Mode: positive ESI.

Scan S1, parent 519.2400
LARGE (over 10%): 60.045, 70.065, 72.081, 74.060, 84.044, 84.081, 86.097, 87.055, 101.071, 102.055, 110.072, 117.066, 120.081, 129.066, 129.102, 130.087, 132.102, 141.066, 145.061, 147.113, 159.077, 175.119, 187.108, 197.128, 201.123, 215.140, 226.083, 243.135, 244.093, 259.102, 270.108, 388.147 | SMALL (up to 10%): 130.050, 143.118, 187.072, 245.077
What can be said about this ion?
Low-mass fragments fit 102.055 C4H8NO2+, 87.055 C3H7N2O+, 86.097 C5H12N+, 84.044 C4H6NO+, 70.065 C4H8N+. It comes off at 0.5 min.

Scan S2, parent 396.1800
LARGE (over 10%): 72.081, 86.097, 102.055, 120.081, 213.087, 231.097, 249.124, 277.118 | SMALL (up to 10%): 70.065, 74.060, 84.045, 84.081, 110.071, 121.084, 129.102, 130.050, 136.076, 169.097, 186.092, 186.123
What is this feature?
Tentative composition C15H30N3O7S+. Another ion of the same compound would help confirm this. It comes off at 0.5 min.

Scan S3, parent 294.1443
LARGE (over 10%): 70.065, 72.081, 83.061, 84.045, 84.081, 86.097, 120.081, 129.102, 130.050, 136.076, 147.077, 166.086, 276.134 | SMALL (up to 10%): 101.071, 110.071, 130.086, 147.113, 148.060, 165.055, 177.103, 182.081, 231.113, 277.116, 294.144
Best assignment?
Neutral losses: H2O to 276.134. Tentatively Gln-Phe, NC(=O)CCC(N)C(=O)NC(Cc1ccccc1)C(=O)O or a related isomer (C14H19N3O4, [M+H]+). Class: Carboxylic acids and derivatives. It comes off at 0.5 min.
Ranked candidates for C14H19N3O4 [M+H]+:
42% Gln-Phe, NC(=O)CCC(N)C(=O)NC(Cc1ccccc1)C(=O)O
3% Phe-Gln, NC(=O)CCC(NC(=O)C(N)Cc1ccccc1)C(=O)O
55% none of these

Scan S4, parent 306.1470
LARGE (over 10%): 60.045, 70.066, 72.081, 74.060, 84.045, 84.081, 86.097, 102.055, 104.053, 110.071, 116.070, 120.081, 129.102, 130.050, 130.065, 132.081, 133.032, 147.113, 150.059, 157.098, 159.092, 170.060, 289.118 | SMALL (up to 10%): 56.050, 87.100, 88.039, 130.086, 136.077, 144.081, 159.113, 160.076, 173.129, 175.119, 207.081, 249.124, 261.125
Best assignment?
Tentative composition C15H20N3O4+. It comes off at 0.5 min.

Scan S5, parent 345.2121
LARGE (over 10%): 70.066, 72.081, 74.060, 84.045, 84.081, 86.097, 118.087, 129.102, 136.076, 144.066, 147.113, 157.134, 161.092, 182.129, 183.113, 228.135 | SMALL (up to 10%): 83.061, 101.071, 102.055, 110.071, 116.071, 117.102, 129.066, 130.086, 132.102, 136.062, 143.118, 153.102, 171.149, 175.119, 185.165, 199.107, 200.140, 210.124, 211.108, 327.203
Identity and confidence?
C15H29N4O5+; most likely C15H28N4O5 as [M+H]+. No structure assigned. This scan alone may not settle the call. It comes off at 0.5 min.

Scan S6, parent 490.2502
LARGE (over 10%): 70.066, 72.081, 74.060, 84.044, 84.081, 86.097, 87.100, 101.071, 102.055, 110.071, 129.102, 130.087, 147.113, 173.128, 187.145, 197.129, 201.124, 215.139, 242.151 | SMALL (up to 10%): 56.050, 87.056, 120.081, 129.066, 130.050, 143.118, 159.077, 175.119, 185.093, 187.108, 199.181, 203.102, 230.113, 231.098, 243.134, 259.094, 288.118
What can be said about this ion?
Tentative composition C20H36N5O9+. It comes off at 0.5 min.

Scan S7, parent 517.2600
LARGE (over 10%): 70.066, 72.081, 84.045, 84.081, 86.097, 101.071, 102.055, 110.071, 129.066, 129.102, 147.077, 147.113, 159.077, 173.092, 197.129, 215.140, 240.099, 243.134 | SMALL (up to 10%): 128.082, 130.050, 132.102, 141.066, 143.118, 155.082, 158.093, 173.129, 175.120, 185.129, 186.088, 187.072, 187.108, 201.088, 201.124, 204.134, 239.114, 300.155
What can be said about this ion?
C21H37N6O9+; most likely C21H36N6O9 as [M+H]+. No structure assigned. This scan alone may not settle the call. It comes off at 0.5 min.
Ranked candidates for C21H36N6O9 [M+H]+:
11% CC(C)C(NC(=O)C(N)CO)C(=O)NC(CC(N)=O)C(=O)N1CCCC1C(=O)NC(C(=O)O)C(C)O (in silico)
89% none of these

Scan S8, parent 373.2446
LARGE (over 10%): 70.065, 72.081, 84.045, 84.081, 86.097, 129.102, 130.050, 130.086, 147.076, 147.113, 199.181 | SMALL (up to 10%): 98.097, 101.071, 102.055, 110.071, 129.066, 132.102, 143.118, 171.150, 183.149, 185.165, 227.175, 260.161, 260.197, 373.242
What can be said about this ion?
Tentatively Ile-Ile-Gln, CCC(C)C(N)C(=O)NC(C(=O)NC(CCC(N)=O)C(=O)O)C(C)CC or a related isomer (C17H32N4O5, [M+H]+). It comes off at 0.5 min.
Ranked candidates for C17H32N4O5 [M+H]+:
16% Ile-Ile-Gln, CCC(C)C(N)C(=O)NC(C(=O)NC(CCC(N)=O)C(=O)O)C(C)CC
5% Ile-Leu-Gln, CCC(C)C(N)C(=O)NC(CC(C)C)C(=O)NC(CCC(N)=O)C(=O)O
4% Leu-Ile-Gln, CCC(C)C(NC(=O)C(N)CC(C)C)C(=O)NC(CCC(N)=O)C(=O)O
4% Leu-Leu-Gln, CC(C)CC(N)C(=O)NC(CC(C)C)C(=O)NC(CCC(N)=O)C(=O)O
71% none of these

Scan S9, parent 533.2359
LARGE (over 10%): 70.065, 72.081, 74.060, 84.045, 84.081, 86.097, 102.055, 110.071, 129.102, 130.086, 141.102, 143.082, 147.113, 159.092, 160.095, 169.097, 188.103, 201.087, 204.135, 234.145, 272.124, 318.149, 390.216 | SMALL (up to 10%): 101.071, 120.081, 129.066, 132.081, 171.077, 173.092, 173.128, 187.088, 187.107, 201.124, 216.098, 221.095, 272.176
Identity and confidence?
Tentative composition C24H33N6O8+. Another ion of the same compound would help confirm this. It comes off at 0.6 min.

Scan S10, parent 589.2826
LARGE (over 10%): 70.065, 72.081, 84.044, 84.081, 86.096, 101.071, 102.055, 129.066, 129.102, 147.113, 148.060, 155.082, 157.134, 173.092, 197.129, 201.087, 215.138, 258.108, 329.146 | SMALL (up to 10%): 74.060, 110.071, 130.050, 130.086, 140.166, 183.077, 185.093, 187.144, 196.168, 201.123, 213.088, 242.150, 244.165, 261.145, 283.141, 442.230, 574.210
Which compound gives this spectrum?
C24H41N6O11+; most likely C24H40N6O11 as [M+H]+. No structure assigned. It comes off at 0.6 min.

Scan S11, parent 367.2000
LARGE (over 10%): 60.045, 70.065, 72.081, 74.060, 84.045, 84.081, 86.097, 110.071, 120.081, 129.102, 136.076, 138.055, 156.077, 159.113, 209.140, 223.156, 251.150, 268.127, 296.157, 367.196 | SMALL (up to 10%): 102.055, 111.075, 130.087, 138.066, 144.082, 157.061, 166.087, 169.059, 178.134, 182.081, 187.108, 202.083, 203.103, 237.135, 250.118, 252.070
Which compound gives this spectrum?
Low-mass fragments fit 136.076 C8H10NO+, 120.081 C8H10N+, 110.071 C5H8N3+, 86.097 C5H12N+, 72.081 C4H10N+. It comes off at 0.6 min.

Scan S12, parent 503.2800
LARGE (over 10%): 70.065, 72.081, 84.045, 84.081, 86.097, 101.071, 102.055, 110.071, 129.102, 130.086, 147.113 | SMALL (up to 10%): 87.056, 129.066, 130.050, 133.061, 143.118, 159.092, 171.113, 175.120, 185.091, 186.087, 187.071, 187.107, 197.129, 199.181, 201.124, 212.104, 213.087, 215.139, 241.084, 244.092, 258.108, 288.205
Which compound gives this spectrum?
Tentative composition C21H39N6O8+. Another ion of the same compound would help confirm this. It comes off at 0.6 min.

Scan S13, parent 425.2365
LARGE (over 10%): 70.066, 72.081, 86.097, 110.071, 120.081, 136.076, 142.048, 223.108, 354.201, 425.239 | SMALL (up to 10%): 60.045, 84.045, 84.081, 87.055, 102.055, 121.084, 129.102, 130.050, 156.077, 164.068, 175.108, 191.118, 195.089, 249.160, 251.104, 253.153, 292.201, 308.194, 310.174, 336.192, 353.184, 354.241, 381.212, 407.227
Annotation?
Tentative composition C18H34N4NaO6+. It comes off at 0.6 min.

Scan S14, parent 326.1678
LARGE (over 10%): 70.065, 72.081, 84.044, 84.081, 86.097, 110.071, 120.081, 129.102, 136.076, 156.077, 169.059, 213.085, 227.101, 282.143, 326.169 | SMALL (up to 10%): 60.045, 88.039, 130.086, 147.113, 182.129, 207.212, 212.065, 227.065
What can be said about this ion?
Tentative composition C13H25N3NaO5+. It comes off at 0.6 min.

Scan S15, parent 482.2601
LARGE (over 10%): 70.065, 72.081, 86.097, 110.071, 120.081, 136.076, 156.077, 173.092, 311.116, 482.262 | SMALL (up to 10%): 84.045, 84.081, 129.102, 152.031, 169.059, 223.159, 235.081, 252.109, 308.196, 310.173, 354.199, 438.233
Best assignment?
Tentative composition C20H37N5NaO7+. It comes off at 0.6 min.

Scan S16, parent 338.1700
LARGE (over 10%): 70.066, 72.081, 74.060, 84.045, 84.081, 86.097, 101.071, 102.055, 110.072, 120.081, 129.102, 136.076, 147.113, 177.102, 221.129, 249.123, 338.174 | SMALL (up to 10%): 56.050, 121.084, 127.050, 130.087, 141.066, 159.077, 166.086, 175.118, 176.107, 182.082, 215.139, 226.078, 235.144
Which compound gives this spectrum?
Tentatively Ala-Thr-Phe, CC(N)C(=O)NC(C(=O)NC(Cc1ccccc1)C(=O)O)C(C)O or a related isomer (C16H23N3O5, [M+H]+). It comes off at 0.6 min.

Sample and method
Sample origin: Mus musculus
Acquired on: Q Exactive
Extract: methanol-water (1:1)
Method: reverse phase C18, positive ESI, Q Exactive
Material: ileum
Study: ABX 3D Mouse Plates 1-16
Accession: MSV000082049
